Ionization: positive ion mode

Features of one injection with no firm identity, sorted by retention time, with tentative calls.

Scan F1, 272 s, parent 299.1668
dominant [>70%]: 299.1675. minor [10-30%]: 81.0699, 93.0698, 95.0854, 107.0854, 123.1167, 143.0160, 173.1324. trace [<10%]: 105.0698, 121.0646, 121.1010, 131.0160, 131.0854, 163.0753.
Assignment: By mass alone: 123.1167 C9H15+, 121.1010 C9H13+, 121.0646 C8H9O+, 107.0854 C8H11+, 105.0698 C8H9+, 95.0854 C7H11+, 93.0698 C7H9+, 81.0699 C6H9+. Formula: undetermined. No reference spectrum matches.

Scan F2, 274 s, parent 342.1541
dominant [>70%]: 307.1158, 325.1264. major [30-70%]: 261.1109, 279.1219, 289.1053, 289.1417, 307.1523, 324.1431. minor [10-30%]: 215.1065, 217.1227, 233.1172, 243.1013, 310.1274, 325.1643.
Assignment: Formula: undetermined. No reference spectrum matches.

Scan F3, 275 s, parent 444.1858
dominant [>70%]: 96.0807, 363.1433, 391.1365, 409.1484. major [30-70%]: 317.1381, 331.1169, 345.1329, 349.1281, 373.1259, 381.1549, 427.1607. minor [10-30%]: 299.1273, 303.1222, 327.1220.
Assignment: By mass alone: 96.0807 C6H10N+. Formula: undetermined. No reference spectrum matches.

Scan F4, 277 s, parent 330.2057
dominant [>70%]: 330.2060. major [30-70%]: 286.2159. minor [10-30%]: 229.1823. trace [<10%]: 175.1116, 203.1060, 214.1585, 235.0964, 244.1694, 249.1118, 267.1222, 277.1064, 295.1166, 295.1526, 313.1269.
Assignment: Formula: undetermined. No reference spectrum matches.

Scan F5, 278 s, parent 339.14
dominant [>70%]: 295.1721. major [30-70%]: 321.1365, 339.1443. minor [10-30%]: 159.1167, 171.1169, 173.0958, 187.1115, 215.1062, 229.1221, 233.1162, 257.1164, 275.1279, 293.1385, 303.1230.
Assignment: Likely calcium adduct ion: CaC17H28O2Cl+. (p = 0.52)

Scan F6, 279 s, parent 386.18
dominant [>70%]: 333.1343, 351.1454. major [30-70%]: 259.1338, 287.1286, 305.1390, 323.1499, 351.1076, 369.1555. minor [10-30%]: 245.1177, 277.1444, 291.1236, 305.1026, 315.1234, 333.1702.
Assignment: Formula: undetermined. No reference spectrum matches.

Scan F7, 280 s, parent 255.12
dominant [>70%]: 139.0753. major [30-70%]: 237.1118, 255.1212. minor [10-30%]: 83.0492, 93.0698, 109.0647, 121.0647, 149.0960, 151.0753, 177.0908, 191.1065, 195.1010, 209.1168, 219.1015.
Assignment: By mass alone: 93.0698 C7H9+, 83.0492 C5H7O+. Formula: undetermined. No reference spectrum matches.

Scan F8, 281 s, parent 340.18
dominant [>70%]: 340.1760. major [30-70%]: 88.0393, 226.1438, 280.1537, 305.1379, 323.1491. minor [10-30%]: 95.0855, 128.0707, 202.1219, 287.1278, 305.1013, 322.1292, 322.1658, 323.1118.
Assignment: Likely calcium adduct ion: CaC17H29N2ONa+. (p = 0.54)
